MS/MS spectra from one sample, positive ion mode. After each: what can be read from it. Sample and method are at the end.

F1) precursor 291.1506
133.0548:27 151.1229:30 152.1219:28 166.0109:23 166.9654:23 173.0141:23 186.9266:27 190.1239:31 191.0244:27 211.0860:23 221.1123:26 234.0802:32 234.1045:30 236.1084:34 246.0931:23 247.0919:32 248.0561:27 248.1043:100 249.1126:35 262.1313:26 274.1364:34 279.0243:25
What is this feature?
Mass differences fit C2H7N to 246.0931. Retention time: 473 s.

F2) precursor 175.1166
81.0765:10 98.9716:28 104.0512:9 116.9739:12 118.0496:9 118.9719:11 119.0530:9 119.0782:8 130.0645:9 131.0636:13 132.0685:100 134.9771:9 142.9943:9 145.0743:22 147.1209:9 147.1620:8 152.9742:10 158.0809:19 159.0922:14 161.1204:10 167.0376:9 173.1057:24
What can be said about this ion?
No confident match or formula. Retention time: 483 s.

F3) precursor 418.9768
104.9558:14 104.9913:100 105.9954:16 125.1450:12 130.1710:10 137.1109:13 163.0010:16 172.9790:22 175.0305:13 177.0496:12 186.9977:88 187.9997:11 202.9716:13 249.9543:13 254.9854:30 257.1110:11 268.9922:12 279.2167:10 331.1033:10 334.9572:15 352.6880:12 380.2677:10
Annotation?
No confident match or formula. Retention time: 642 s.

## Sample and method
MS platform: impact
Extract: aerosol headspace collection
Method: injection 10 uL
Material: sea spray aerosol
Dataset: CAICE CARB C18 Aerosol Headspace Samples Maxis Impact LCMS Runs
Keywords: CAICE
Repository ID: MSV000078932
